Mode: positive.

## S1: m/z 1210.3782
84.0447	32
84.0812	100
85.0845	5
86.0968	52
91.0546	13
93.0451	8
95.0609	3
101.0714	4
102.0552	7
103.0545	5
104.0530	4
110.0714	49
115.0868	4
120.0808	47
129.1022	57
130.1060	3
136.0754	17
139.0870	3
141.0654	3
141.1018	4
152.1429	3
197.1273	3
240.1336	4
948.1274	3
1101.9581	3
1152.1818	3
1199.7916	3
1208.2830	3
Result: By mass alone: 129.1022 C6H13N2O+, 120.0808 C8H10N+, 110.0714 C5H8N3+, 102.0552 C4H8NO2+, 93.0451 C5H5N2+, 91.0546 C7H7+, 86.0968 C5H12N+, 84.0812 C5H10N+, 84.0447 C4H6NO+. Eluted at 6.1 min.

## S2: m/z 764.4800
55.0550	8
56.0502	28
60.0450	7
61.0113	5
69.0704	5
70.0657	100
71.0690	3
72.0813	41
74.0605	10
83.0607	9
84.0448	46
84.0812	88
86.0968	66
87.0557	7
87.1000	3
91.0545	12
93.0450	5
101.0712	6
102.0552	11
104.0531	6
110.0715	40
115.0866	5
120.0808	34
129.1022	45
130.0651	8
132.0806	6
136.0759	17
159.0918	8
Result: By mass alone: 159.0918 C10H11N2+, 136.0759 C8H10NO+, 132.0806 C9H10N+, 130.0651 C9H8N+, 129.1022 C6H13N2O+, 120.0808 C8H10N+, 110.0715 C5H8N3+, 102.0552 C4H8NO2+, 101.0712 C4H9N2O+, 91.0545 C7H7+, 87.0557 C3H7N2O+, 86.0968 C5H12N+, 84.0812 C5H10N+, 84.0448 C4H6NO+, 83.0607 C4H7N2+, 74.0605 C3H8NO+, 72.0813 C4H10N+, 70.0657 C4H8N+. Eluted at 6.1 min.

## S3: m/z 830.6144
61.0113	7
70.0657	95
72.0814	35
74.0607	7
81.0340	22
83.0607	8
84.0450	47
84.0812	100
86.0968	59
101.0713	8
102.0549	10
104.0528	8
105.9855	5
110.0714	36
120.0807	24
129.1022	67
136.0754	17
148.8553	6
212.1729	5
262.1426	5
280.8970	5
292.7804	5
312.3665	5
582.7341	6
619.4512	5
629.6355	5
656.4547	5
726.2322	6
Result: By mass alone: 129.1022 C6H13N2O+, 120.0807 C8H10N+, 110.0714 C5H8N3+, 102.0549 C4H8NO2+, 101.0713 C4H9N2O+, 86.0968 C5H12N+, 84.0812 C5H10N+, 84.0450 C4H6NO+, 83.0607 C4H7N2+, 81.0340 C5H5O+, 70.0657 C4H8N+. Eluted at 6.2 min.

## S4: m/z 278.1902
55.0550	14	C4H7+
55.9351	28
57.0705	21	C4H9+
67.0548	48	C5H7+
79.0548	30	C6H7+
81.0703	48	C6H9+
84.0813	14	C5H10N+
84.9601	31
91.0546	57	C7H7+
93.0702	26	C7H9+
95.0858	46	C7H11+
105.0701	48	C8H9+
108.0447	22
109.1014	18	C8H13+
117.0700	38	C9H9+
124.0871	26
149.0232	43
156.0110	15
180.8875	25
191.0851	19	C15H11+ (C5H13N lost)
197.8908	57
204.0435	32
213.9215	14
215.9010	31
233.1322	32	C18H17+ (C2H7N lost)
253.8804	59
254.9092	28
278.1901	100	precursor
Result: Composition C20H24N+; not identified further. Estimated probability 1.00. Eluted at 7.0 min.

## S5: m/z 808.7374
60.0452	6
61.0113	6
69.0706	5	C5H9+
70.0657	100
72.0813	41
74.0605	9
81.0341	5	C5H5O+
83.0608	12
84.0448	44
84.0812	100
85.0845	5
86.0968	74
87.0558	7
87.1002	3
91.0547	11	C7H7+
101.0714	7
102.0553	13
103.0543	3
104.0530	5
110.0714	46
112.0870	3
115.0870	3
120.0808	32
129.1022	44
130.0652	7
136.0757	19
141.1023	3
159.0916	8
Result: Ion formula probably C50H98NO6+. The call may need more than this one scan. Estimated probability 0.61. Eluted at 6.1 min.

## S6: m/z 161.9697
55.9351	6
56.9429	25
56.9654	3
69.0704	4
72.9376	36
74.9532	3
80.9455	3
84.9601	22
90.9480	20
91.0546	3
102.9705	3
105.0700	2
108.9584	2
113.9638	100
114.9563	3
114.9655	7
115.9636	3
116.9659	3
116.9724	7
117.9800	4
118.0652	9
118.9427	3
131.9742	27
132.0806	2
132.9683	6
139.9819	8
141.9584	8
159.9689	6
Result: Likely inorganic or metal-containing ion. Estimated probability 0.80. Eluted at 7.3 min.

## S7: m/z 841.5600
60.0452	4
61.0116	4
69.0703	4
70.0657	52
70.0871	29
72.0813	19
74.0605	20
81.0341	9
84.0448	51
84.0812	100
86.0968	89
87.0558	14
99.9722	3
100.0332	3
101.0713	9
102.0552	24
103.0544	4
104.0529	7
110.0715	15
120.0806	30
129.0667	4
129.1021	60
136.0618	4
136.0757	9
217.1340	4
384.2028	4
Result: By mass alone: 136.0757 C8H10NO+, 129.1021 C6H13N2O+, 120.0806 C8H10N+, 110.0715 C5H8N3+, 102.0552 C4H8NO2+, 101.0713 C4H9N2O+, 87.0558 C3H7N2O+, 86.0968 C5H12N+, 84.0812 C5H10N+, 84.0448 C4H6NO+, 81.0341 C5H5O+, 74.0605 C3H8NO+, 72.0813 C4H10N+, 70.0657 C4H8N+. Eluted at 6.2 min.

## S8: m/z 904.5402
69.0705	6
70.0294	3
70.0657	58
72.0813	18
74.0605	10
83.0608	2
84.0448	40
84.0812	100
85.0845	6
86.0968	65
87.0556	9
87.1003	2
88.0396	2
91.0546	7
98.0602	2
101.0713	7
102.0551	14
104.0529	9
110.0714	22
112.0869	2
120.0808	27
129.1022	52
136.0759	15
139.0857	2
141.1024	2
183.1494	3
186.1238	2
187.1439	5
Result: By mass alone: 136.0759 C8H10NO+, 129.1022 C6H13N2O+, 120.0808 C8H10N+, 110.0714 C5H8N3+, 102.0551 C4H8NO2+, 101.0713 C4H9N2O+, 91.0546 C7H7+, 87.0556 C3H7N2O+, 86.0968 C5H12N+, 84.0812 C5H10N+, 84.0448 C4H6NO+, 74.0605 C3H8NO+, 72.0813 C4H10N+, 70.0657 C4H8N+. Eluted at 6.1 min.

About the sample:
Mass spectrometer: Q Exactive Plus
Method: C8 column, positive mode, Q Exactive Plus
Run type: pooled QC
Project: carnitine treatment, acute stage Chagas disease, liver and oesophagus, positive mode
